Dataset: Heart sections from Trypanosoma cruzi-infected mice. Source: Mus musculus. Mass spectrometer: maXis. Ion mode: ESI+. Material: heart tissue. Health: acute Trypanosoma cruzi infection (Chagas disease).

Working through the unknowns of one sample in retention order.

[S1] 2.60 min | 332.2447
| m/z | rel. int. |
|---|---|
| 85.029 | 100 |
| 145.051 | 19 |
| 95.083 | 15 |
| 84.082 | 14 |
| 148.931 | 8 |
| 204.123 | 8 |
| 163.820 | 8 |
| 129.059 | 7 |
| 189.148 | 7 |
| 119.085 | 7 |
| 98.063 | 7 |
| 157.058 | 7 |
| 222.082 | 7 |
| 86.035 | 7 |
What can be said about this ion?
The ion is C17H34NO5+. This scan alone may not settle the call.
Peak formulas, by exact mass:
85.029 = C4H5O2+
119.085 = C9H11+
189.148 = C10H21O3+ (loss of C7H13NO2)
204.123 = C9H18NO4+ (loss of C8H16O)

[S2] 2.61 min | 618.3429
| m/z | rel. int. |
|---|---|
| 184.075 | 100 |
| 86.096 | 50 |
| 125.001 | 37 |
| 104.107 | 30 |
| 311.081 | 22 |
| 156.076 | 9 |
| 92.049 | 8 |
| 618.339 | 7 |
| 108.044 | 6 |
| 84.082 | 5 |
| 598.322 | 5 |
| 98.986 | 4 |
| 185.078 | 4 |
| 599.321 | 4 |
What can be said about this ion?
A weak lead: PC 22:4;O2, C30H52NO10P, [M+H]+.
Peak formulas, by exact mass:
84.082 = C5H10N+
86.096 = C5H12N+
92.049 = C6H6N+
104.107 = C5H14NO+
108.044 = C6H6NO+
125.001 = C2H6O4P+
311.081 = C18H16O3P+

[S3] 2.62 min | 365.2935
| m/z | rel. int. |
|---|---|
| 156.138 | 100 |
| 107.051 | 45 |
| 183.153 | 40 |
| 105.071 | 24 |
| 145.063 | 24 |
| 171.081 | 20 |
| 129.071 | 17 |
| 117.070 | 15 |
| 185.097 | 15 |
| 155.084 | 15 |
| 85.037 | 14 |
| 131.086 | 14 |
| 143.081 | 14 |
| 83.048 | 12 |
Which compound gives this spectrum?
Tentative composition C20H37N4O2+. This scan alone may not settle the call.
Peak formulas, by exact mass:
117.070 = C9H9+
131.086 = C10H11+
143.081 = C6H11N2O2+
156.138 = C9H18NO+
171.081 = C12H11O+ (loss of C8H26N4O)
185.097 = C13H13O+ (loss of C7H24N4O)

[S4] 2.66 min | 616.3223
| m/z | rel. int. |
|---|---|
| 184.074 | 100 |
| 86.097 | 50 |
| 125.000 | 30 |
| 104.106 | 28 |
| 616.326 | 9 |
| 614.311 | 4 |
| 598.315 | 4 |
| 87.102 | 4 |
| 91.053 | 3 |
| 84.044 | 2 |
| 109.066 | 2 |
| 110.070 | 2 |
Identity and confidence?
A weak lead: LPC 22:6;O3, C30H50NO10P, [M+H]+.
Peak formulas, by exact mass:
86.097 = C5H12N+
104.106 = C5H14NO+
125.000 = C2H6O4P+
184.074 = C5H15NO4P+
616.326 = C30H51NO10P+ (precursor)

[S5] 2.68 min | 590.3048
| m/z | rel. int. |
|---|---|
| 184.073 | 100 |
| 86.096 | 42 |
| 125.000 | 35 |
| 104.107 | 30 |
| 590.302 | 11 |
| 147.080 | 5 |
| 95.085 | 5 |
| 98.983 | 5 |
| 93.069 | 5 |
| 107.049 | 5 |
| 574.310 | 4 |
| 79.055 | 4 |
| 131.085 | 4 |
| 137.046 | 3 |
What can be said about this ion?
Tentative composition C28H49NO10P+.
Peak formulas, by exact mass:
86.096 = C5H12N+
93.069 = C7H9+
95.085 = C7H11+
98.983 = H4O4P+
104.107 = C5H14NO+
107.049 = C7H7O+
125.000 = C2H6O4P+
147.080 = C10H11O+
184.073 = C5H15NO4P+
590.302 = C28H49NO10P+ (precursor)

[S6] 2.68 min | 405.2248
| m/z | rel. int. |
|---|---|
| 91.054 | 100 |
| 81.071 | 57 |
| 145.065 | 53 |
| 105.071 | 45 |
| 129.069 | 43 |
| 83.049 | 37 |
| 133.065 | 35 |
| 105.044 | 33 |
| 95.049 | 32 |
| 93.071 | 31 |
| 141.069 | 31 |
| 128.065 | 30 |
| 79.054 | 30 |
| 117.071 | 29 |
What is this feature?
Tentative composition C21H34NaO6+.
Peak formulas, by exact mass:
79.054 = C6H7+
81.071 = C6H9+
83.049 = C5H7O+
91.054 = C7H7+
93.071 = C7H9+
95.049 = C6H7O+
105.071 = C8H9+
117.071 = C9H9+
133.065 = C9H9O+
141.069 = C11H9+
145.065 = C10H9O+

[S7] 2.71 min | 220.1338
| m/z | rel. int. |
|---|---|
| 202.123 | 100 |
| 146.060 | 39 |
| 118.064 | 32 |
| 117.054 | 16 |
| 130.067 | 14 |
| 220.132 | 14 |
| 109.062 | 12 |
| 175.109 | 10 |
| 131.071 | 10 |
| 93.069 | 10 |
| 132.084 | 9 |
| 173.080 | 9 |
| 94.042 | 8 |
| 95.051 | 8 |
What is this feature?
Likely formula C13H17NO2 ([M+H]+, ion C13H18NO2+).
Structure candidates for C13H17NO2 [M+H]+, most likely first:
2,2,4-trimethyl-3,4-dihydro-1H-quinoline-8-carboxylic acid, CC1CC(C)(C)Nc2c(C(=O)O)cccc21 0.21
something else 0.79
Peak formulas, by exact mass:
93.069 = C7H9+ (loss of C6H9NO2)
146.060 = C9H8NO+ (loss of C4H10O)
202.123 = C13H16NO+ (loss of H2O)
220.132 = C13H18NO2+ (precursor)

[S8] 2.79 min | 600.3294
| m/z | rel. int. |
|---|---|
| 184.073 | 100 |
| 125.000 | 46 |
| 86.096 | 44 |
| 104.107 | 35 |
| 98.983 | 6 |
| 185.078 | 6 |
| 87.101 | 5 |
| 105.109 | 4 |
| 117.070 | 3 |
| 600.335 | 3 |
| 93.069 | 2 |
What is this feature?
Likely formula C30H50NO9P ([M+H]+, ion C30H51NO9P+). Likely class: Glycerophospholipids.
Peak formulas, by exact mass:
86.096 = C5H12N+
98.983 = H4O4P+
104.107 = C5H14NO+
125.000 = C2H6O4P+
184.073 = C5H15NO4P+
600.335 = C30H51NO9P+ (precursor)

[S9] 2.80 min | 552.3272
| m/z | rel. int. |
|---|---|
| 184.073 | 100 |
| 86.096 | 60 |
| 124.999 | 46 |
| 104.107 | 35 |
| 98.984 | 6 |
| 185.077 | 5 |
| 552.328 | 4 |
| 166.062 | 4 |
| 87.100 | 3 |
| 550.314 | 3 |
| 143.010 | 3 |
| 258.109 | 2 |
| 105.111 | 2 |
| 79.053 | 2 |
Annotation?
A weak lead: PC 18:1;O, C26H50NO9P, [M+H]+.
Peak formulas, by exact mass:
86.096 = C5H12N+
98.984 = H4O4P+
104.107 = C5H14NO+
124.999 = C2H6O4P+
184.073 = C5H15NO4P+
552.328 = C26H51NO9P+ (precursor)

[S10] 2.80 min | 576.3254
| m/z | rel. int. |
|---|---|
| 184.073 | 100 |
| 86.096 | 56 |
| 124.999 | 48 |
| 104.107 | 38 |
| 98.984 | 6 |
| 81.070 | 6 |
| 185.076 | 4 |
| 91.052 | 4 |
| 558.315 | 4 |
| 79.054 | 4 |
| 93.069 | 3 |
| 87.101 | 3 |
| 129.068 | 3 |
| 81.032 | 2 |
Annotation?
Likely formula C28H50NO9P ([M+H]+, ion C28H51NO9P+). Likely class: Glycerophospholipids.
Peak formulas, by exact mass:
81.070 = C6H9+
86.096 = C5H12N+
98.984 = H4O4P+
104.107 = C5H14NO+
124.999 = C2H6O4P+
184.073 = C5H15NO4P+

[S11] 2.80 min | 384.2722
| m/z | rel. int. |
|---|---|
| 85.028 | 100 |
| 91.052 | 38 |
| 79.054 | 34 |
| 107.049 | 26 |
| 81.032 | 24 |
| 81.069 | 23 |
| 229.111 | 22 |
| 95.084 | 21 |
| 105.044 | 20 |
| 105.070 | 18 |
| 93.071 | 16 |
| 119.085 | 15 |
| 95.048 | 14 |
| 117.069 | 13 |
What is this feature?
Tentative composition C21H38NO5+. This scan alone may not settle the call.
Peak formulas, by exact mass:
79.054 = C6H7+
81.069 = C6H9+
85.028 = C4H5O2+
93.071 = C7H9+
105.070 = C8H9+
107.049 = C7H7O+
117.069 = C9H9+
119.085 = C9H11+

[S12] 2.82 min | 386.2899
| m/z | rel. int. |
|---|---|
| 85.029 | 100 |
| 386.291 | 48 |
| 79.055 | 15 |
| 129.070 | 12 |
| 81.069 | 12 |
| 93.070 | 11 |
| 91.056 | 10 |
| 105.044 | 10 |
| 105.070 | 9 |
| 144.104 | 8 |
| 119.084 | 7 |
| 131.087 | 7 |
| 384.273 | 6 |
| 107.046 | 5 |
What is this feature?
Tentative composition C21H40NO5+.
Peak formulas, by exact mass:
79.055 = C6H7+
81.069 = C6H9+
85.029 = C4H5O2+
93.070 = C7H9+
105.070 = C8H9+
129.070 = C10H9+
131.087 = C10H11+
386.291 = C21H40NO5+ (precursor)

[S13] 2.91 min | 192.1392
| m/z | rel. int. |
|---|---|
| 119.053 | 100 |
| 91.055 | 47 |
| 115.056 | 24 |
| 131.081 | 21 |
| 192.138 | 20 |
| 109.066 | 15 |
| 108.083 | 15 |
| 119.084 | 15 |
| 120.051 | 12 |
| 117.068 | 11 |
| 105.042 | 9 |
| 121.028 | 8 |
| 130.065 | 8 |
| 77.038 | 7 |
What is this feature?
The ion is C12H18NO+. Much of the strong signal is not assigned to this ion.

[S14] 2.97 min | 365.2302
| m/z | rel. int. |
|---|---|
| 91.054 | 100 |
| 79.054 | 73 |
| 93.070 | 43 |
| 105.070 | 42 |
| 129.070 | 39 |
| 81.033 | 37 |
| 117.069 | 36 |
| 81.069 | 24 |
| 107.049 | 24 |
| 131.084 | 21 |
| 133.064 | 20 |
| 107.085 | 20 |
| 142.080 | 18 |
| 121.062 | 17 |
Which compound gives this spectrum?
The ion is C21H33O5+. This scan alone may not settle the call.
Peak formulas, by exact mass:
79.054 = C6H7+
81.033 = C5H5O+
81.069 = C6H9+
91.054 = C7H7+
93.070 = C7H9+
105.070 = C8H9+
107.049 = C7H7O+
107.085 = C8H11+
117.069 = C9H9+
129.070 = C10H9+
131.084 = C10H11+
133.064 = C9H9O+

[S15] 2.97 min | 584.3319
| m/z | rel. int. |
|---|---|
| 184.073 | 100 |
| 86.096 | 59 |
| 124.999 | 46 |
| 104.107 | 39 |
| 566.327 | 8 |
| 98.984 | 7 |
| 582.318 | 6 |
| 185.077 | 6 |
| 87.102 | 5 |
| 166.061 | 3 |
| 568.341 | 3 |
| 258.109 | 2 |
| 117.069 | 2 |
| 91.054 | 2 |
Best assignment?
A weak lead: LPC 22:6;O, C30H50NO8P, [M+H]+.
Peak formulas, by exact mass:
86.096 = C5H12N+
98.984 = H4O4P+
104.107 = C5H14NO+
124.999 = C2H6O4P+
184.073 = C5H15NO4P+
566.327 = C30H49NO7P+ (loss of H2O)

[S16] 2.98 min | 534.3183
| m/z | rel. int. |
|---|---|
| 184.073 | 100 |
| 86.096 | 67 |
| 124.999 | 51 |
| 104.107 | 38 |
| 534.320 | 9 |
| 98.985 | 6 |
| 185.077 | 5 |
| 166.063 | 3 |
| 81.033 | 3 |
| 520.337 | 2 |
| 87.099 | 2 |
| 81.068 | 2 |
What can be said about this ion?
Probably PC 18:2, C26H48NO8P, as [M+H]+.
Peak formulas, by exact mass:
86.096 = C5H12N+
98.985 = H4O4P+
104.107 = C5H14NO+
124.999 = C2H6O4P+
184.073 = C5H15NO4P+
534.320 = C26H49NO8P+ (precursor)

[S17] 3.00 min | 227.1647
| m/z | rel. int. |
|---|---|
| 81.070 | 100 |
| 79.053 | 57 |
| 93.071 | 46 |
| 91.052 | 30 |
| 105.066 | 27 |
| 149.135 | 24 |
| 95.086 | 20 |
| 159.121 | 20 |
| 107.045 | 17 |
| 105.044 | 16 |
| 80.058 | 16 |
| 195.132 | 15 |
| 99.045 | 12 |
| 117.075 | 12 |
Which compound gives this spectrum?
The ion is C13H23O3+. This scan alone may not settle the call.
Peak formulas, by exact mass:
79.053 = C6H7+ (loss of C7H16O3)
81.070 = C6H9+ (loss of C7H14O3)
93.071 = C7H9+ (loss of C6H14O3)
95.086 = C7H11+ (loss of C6H12O3)
99.045 = C5H7O2+ (loss of C8H16O)

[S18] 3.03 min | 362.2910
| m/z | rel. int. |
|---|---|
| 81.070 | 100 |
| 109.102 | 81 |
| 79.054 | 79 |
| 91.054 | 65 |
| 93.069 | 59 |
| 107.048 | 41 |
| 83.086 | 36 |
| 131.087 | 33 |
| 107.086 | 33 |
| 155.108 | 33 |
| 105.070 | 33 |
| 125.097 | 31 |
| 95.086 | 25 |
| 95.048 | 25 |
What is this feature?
Probably FA 18:1;O3 methyl ester, C19H36O5, as [M+NH4]+.
Peak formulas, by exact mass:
79.054 = C6H7+
81.070 = C6H9+
83.086 = C6H11+
91.054 = C7H7+
93.069 = C7H9+
95.086 = C7H11+
105.070 = C8H9+
107.048 = C7H7O+
107.086 = C8H11+
109.102 = C8H13+
125.097 = C8H13O+

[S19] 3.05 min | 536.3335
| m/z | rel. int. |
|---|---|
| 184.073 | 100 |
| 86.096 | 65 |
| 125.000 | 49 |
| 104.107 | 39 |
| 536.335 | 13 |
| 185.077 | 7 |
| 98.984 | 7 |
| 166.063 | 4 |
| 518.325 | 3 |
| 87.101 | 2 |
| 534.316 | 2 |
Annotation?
Likely formula C26H50NO8P ([M+H]+, ion C26H51NO8P+).
Peak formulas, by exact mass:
86.096 = C5H12N+
98.984 = H4O4P+
104.107 = C5H14NO+
125.000 = C2H6O4P+
166.063 = C5H13NO3P+
184.073 = C5H15NO4P+
536.335 = C26H51NO8P+ (precursor)

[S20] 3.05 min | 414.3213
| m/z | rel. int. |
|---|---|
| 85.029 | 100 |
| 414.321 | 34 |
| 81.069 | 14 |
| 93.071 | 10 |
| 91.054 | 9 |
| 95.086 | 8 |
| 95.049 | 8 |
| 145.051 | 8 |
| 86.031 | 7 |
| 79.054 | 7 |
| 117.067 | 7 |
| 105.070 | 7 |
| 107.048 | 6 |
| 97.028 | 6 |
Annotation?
Tentative composition C23H44NO5+.
Peak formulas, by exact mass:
79.054 = C6H7+
81.069 = C6H9+
85.029 = C4H5O2+
91.054 = C7H7+
93.071 = C7H9+
95.049 = C6H7O+
95.086 = C7H11+
97.028 = C5H5O2+
105.070 = C8H9+
107.048 = C7H7O+
145.051 = C6H9O4+
414.321 = C23H44NO5+ (precursor)

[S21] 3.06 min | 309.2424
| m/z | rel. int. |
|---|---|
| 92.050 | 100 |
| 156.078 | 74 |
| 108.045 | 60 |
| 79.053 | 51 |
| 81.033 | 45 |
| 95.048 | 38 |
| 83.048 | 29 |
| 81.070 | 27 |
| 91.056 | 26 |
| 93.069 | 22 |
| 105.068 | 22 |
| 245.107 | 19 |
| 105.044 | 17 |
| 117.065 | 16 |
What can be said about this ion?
The ion is C19H33O3+.
Peak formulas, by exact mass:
79.053 = C6H7+
81.033 = C5H5O+
81.070 = C6H9+
83.048 = C5H7O+
93.069 = C7H9+
95.048 = C6H7O+

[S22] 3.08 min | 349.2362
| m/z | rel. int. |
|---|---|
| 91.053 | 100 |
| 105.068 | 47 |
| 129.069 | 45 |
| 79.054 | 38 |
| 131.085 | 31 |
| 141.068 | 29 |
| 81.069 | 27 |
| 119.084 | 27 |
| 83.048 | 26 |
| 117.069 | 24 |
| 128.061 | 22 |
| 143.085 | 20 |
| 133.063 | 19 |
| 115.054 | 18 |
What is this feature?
The ion is C21H33O4+.
Structure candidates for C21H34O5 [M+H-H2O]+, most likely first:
Arbaprostil, CCCCCC(C)(O)C=CC1C(O)CC(=O)C1CC=CCCCC(=O)O 0.30
something else 0.70
Peak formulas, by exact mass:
79.054 = C6H7+
81.069 = C6H9+
83.048 = C5H7O+
115.054 = C9H7+
117.069 = C9H9+
129.069 = C10H9+
131.085 = C10H11+
133.063 = C9H9O+
143.085 = C11H11+

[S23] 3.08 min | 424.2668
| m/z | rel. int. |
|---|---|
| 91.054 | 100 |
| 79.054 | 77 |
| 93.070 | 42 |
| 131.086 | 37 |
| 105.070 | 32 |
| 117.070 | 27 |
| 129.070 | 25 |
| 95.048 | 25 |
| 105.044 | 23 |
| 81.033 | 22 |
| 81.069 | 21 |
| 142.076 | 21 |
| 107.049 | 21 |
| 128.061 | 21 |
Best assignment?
Tentative composition C23H38NO6+.
Peak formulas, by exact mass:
79.054 = C6H7+
81.033 = C5H5O+
81.069 = C6H9+
91.054 = C7H7+
93.070 = C7H9+
95.048 = C6H7O+
105.070 = C8H9+
107.049 = C7H7O+
117.070 = C9H9+
129.070 = C10H9+
131.086 = C10H11+

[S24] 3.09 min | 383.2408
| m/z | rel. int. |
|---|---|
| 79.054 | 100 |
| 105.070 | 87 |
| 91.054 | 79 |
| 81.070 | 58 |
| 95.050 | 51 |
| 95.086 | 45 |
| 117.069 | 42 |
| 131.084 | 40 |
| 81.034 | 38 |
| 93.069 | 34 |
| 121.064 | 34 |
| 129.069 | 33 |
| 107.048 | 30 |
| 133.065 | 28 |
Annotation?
Tentative composition C21H35O6+.
Peak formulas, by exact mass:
79.054 = C6H7+
81.034 = C5H5O+
81.070 = C6H9+
91.054 = C7H7+
93.069 = C7H9+
95.050 = C6H7O+
95.086 = C7H11+
105.070 = C8H9+
117.069 = C9H9+
121.064 = C8H9O+
129.069 = C10H9+
131.084 = C10H11+
133.065 = C9H9O+

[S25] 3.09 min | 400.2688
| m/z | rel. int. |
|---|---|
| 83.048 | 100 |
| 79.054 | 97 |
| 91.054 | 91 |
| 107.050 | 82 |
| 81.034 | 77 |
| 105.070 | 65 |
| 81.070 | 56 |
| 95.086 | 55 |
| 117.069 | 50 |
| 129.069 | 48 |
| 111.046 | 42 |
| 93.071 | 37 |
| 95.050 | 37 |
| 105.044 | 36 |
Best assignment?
Tentative composition C21H38NO6+.
Peak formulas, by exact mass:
79.054 = C6H7+
81.034 = C5H5O+
81.070 = C6H9+
83.048 = C5H7O+
91.054 = C7H7+
95.050 = C6H7O+
95.086 = C7H11+
105.070 = C8H9+
117.069 = C9H9+
129.069 = C10H9+

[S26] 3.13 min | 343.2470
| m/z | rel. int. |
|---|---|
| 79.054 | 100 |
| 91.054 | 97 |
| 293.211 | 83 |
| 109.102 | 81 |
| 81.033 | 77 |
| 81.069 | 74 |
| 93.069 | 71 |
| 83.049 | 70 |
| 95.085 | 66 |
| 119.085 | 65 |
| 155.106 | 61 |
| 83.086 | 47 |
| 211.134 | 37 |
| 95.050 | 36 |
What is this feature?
Likely formula C19H34O5 ([M+H]+, ion C19H35O5+).
Peak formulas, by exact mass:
79.054 = C6H7+
81.033 = C5H5O+
81.069 = C6H9+
83.049 = C5H7O+
83.086 = C6H11+
91.054 = C7H7+
93.069 = C7H9+
95.050 = C6H7O+
95.085 = C7H11+
109.102 = C8H13+
119.085 = C9H11+
155.106 = C9H15O2+ (loss of C10H20O3)
211.134 = C12H19O3+ (loss of C7H16O2)
293.211 = C18H29O3+ (loss of CH6O2)

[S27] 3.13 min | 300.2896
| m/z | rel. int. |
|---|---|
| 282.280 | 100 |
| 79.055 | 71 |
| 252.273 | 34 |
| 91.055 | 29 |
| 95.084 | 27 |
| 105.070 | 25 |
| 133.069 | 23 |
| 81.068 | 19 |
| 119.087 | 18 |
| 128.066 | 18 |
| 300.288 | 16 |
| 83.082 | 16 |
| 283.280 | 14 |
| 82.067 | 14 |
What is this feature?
The ion is C18H38NO2+.

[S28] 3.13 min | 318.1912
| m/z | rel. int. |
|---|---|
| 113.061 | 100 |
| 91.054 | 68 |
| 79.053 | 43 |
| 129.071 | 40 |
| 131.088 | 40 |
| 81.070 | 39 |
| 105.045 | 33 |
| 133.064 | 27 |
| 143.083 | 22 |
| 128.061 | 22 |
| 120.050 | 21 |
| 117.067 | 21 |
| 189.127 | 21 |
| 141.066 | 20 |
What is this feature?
Tentative composition C15H28NO6+. This scan alone may not settle the call.

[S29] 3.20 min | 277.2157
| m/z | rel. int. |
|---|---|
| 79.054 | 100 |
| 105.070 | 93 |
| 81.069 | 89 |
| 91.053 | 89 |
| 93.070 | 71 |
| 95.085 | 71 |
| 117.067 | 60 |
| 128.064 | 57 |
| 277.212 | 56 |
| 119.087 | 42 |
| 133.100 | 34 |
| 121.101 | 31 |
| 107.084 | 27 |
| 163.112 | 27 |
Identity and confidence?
Fragments with one fitting formula: 121.101 C9H13+, 105.070 C8H9+, 93.070 C7H9+.
